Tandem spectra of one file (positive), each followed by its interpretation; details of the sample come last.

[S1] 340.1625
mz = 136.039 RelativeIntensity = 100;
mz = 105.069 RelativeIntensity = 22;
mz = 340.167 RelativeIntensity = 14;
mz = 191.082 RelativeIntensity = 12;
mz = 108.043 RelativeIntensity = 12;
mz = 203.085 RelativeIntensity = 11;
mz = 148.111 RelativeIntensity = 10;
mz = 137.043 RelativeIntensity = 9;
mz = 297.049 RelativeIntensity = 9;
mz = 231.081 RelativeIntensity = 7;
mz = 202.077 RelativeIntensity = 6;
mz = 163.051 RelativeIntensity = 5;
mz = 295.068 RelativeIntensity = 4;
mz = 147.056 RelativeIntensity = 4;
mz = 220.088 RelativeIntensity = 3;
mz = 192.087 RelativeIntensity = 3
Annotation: Formula candidates: C19H22N3O3+ (86% of fragment height). Top candidate: [M+H]+ of C19H21N3O3. Under C19H22N3O3+: main product ions: 231.081 C17H11O+, 203.085 C16H11+, 163.051 C8H7N2O2+, 148.111 C10H14N+, 136.039 C7H6NO2+, 108.043 C6H6NO+, 105.069 C8H9+. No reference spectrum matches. Retention 460 s.

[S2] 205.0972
mz = 115.054 RelativeIntensity = 100 assignment = C9H7+ (loss of C7H6);
mz = 203.086 RelativeIntensity = 92;
mz = 190.078 RelativeIntensity = 59;
mz = 202.080 RelativeIntensity = 53;
mz = 205.100 RelativeIntensity = 43 assignment = C16H13+ precursor;
mz = 116.061 RelativeIntensity = 42;
mz = 127.054 RelativeIntensity = 36 assignment = C10H7+ (loss of C6H6);
mz = 189.069 RelativeIntensity = 31 assignment = C15H9+ (loss of CH4);
mz = 191.082 RelativeIntensity = 25;
mz = 178.077 RelativeIntensity = 25;
mz = 128.060 RelativeIntensity = 21;
mz = 105.070 RelativeIntensity = 19 assignment = C8H9+;
mz = 144.057 RelativeIntensity = 18;
mz = 143.049 RelativeIntensity = 16;
mz = 155.062 RelativeIntensity = 14;
mz = 152.061 RelativeIntensity = 13;
mz = 165.070 RelativeIntensity = 13 assignment = C13H9+ (loss of C3H4);
mz = 142.041 RelativeIntensity = 13
Annotation: Best ion formula, uncertain: C16H13+. This scan alone may not settle the call. Retention 523 s.

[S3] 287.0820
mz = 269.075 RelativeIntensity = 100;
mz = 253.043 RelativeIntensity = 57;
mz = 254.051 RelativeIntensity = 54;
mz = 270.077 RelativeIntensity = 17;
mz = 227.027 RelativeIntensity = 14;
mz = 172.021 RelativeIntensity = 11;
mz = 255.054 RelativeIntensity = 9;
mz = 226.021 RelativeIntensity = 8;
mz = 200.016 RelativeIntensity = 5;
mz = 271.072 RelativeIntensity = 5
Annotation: Formula candidates: C15H15N2O2S+ (84% of fragment height). Top candidate: [M+H]+ of C15H14N2O2S. Under C15H15N2O2S+: main product ions: 269.075 C15H13N2OS+, 253.043 C14H9N2OS+, 227.027 C12H7N2OS+, 200.016 C11H6NOS+, 172.021 C10H6NS+. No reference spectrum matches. Retention 482 s.

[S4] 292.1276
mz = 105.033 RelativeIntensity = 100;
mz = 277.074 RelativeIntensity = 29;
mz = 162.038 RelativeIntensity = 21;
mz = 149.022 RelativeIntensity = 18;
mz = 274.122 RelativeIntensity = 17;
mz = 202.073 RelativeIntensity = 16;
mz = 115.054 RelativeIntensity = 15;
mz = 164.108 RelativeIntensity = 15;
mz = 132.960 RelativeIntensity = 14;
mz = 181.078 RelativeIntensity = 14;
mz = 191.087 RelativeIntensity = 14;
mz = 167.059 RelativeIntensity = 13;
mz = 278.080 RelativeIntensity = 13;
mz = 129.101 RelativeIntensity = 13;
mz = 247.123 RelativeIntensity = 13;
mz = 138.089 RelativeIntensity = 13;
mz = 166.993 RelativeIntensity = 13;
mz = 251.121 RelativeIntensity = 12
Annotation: Composition C17H19NNaO2+; not identified further. Another ion of the same compound would help confirm this. Retention 452 s.

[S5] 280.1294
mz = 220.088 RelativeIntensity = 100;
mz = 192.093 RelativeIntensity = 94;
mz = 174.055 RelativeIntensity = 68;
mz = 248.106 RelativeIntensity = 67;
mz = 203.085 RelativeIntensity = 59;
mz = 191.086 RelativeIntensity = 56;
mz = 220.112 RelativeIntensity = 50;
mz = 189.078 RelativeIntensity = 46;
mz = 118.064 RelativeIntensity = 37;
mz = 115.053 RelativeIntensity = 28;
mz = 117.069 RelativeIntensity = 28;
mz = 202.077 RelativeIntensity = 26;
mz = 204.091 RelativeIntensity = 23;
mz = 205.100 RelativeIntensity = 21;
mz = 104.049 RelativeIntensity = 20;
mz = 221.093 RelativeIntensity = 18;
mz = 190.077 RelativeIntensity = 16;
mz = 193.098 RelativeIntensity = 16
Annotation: Mass differences fit C2H5NO2 to 205.100. Formula candidates: C18H18NO2+ (97% of fragment height). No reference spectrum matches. Retention 494 s.

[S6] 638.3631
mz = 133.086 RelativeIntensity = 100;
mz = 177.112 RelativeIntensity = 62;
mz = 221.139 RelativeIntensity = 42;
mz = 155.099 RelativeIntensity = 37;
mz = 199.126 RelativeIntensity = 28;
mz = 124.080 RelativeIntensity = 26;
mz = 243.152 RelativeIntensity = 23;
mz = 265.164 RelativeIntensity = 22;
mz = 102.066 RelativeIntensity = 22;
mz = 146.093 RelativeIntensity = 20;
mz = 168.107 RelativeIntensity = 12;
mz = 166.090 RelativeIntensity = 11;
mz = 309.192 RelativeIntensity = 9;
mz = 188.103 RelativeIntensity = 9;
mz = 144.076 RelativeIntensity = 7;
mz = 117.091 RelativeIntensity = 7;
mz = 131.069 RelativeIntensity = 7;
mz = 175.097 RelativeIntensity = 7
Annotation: Formula candidates: C30H57NO11P+ (94% of fragment height). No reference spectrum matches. Retention 408 s.

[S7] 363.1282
mz = 363.133 RelativeIntensity = 100 assignment = C19H20N2NaO4+ precursor;
mz = 277.180 RelativeIntensity = 32;
mz = 144.080 RelativeIntensity = 18 assignment = C10H10N+;
mz = 281.101 RelativeIntensity = 15;
mz = 100.110 RelativeIntensity = 12 assignment = C6H14N+;
mz = 124.075 RelativeIntensity = 12 assignment = C7H10NO+;
mz = 178.041 RelativeIntensity = 11;
mz = 195.061 RelativeIntensity = 11 assignment = C8H12NaO4+;
mz = 221.093 RelativeIntensity = 11;
mz = 220.042 RelativeIntensity = 9;
mz = 144.044 RelativeIntensity = 9 assignment = C9H6NO+;
mz = 278.184 RelativeIntensity = 9;
mz = 130.064 RelativeIntensity = 8 assignment = C9H8N+;
mz = 134.977 RelativeIntensity = 8;
mz = 163.980 RelativeIntensity = 8;
mz = 166.110 RelativeIntensity = 8;
mz = 326.247 RelativeIntensity = 8;
mz = 150.129 RelativeIntensity = 8
Annotation: Ion C19H20N2NaO4+, likely [M+Na]+ of C19H20N2O4; structure open. Likely class: Carboxylic acids and derivatives. Another ion of the same compound would help confirm this. Retention 486 s.

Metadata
Sample origin: Photorhabdus or Xenorhabdus
Acquired on: impact
Preparation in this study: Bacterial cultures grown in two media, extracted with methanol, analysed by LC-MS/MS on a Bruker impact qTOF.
Extract: methanol
Method: Bruker impact qTOF LC-MS/MS
Material: bacterial culture extract
Data set: PhotoXeno Thai screen
Keywords: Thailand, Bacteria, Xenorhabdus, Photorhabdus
